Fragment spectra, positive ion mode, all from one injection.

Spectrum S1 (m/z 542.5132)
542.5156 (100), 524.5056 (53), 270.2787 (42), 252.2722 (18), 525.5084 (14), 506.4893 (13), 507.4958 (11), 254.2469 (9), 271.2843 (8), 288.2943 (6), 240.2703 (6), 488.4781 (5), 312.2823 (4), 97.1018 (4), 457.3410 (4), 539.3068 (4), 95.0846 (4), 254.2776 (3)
C33H68NO4+; most likely C33H67NO4 as [M+H]+. No structure assigned. Class: Sphingolipids. This scan alone may not settle the call. (p = 0.93). RT 747 s.
Peak formulas, by exact mass: 95.0846 C7H11+; 97.1018 C7H13+; 270.2787 C17H36NO+; 524.5056 C33H66NO3+ (H2O lost); 542.5156 C33H68NO4+ precursor

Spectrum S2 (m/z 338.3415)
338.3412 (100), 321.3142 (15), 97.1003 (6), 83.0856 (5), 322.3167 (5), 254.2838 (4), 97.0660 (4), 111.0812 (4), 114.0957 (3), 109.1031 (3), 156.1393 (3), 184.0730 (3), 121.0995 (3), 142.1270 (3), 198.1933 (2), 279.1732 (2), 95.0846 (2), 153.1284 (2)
Probably FA 22:1 amide, C22H43NO, as [M+H]+. RT 679 s.

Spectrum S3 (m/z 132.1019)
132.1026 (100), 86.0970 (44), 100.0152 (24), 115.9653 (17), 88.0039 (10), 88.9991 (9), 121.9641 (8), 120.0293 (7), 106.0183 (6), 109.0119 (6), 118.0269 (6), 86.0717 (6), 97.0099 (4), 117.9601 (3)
C6H14NO2+; most likely C6H13NO2 as [M+H]+. No structure assigned. RT 725 s.

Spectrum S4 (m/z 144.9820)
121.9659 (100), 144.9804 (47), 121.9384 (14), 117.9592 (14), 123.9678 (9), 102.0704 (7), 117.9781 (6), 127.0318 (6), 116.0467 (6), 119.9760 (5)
Reads as inorganic or metal-containing ion. (p = 0.80). RT 740 s.

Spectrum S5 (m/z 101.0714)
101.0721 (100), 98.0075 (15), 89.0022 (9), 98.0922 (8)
Tentative composition C4H9N2O+. RT 752 s.

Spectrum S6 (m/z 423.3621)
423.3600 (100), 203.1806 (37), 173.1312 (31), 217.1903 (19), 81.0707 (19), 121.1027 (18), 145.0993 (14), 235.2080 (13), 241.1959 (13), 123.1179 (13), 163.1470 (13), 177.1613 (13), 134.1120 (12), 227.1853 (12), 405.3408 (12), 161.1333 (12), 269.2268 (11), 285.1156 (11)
Tentative composition C30H47O+. RT 679 s.

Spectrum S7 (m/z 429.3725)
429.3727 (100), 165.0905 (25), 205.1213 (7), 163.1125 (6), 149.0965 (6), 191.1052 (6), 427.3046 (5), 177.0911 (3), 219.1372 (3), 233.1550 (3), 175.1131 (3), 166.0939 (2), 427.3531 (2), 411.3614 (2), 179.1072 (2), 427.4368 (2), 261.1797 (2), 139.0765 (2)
Composition C29H49O2+; not identified further. This scan alone may not settle the call. (p = 0.96). RT 752 s.
Peak formulas, by exact mass: 149.0965 C10H13O+; 163.1125 C11H15O+; 165.0905 C10H13O2+; 177.0911 C11H13O2+; 179.1072 C11H15O2+; 219.1372 C14H19O2+; 411.3614 C29H47O+ (H2O lost); 429.3727 C29H49O2+ precursor

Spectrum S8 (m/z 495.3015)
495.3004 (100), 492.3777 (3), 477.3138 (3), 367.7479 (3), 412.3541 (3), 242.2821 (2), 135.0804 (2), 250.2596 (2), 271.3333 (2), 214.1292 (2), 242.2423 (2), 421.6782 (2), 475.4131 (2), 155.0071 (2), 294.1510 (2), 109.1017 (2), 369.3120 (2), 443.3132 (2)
Composition C29H45NaO3P+; not identified further. This ion alone may not settle the call. RT 688 s.

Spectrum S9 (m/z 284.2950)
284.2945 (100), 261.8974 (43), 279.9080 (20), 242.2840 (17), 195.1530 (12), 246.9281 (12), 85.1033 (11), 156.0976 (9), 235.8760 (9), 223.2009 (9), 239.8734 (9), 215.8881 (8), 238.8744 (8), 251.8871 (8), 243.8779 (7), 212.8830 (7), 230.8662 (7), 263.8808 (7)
Tentative composition C18H38NO+. This scan alone may not settle the call. RT 701 s.

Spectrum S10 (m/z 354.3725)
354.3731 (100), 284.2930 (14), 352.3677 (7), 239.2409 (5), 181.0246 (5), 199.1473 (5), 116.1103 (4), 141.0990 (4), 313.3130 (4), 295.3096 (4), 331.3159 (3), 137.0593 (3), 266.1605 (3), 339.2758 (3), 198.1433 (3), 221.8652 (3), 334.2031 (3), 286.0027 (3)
Tentative composition C23H48NO+. This scan alone may not settle the call. RT 712 s.

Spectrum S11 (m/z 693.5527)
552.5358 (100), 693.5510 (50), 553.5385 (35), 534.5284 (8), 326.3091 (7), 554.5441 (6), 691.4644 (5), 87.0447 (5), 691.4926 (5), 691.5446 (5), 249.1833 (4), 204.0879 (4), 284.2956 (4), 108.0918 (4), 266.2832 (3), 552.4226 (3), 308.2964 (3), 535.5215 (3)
Probably PE-Cer 35:0;O3, C37H77N2O7P, as [M+H]+. (p = 0.88). RT 706 s.
Peak formulas, by exact mass: 87.0447 C4H7O2+; 552.5358 C35H70NO3+; 693.5510 C37H78N2O7P+ precursor

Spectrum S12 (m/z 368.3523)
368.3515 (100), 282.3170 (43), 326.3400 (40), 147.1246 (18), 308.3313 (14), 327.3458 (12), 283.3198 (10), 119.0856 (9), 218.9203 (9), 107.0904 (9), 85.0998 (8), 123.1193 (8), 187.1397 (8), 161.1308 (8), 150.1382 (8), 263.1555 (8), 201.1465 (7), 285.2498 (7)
Tentative composition C23H46NO2+. RT 741 s.

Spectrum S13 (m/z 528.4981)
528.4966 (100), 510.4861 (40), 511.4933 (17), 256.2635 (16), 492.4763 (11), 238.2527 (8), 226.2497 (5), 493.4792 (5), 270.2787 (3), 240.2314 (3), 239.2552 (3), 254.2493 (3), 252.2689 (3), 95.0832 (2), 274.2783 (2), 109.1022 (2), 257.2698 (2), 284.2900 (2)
Composition C32H66NO4+; not identified further. RT 730 s.

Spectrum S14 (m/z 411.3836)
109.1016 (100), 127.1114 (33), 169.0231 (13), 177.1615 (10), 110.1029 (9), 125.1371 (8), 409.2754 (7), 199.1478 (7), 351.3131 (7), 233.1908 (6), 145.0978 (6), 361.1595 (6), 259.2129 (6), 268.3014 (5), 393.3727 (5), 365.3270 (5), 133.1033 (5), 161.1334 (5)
C26H51O3+; most likely C26H50O3 as [M+H]+. No structure assigned. Class: Fatty Acyls. (p = 0.78). RT 682 s.
Peak formulas, by exact mass: 109.1016 C8H13+; 127.1114 C8H15O+; 161.1334 C12H17+; 393.3727 C26H49O2+ (H2O lost)

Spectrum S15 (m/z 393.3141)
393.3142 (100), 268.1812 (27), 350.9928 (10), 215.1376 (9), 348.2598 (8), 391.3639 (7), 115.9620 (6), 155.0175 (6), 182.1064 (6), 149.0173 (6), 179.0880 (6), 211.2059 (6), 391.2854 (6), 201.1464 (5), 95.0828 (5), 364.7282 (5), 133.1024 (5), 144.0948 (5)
Tentative composition C28H41O+. This scan alone may not settle the call. RT 739 s.

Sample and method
Sample origin: Mus musculus
MS platform: Bruker impact HD (Q-TOF)
Material: cecum
Time: embryonic day 17.5
Project: Maternal and fetal metabolites during MIA (mouse) Streptomycin/control E17.5
Tags: microbiome, fetomaternal, pregnancy, antibiotics
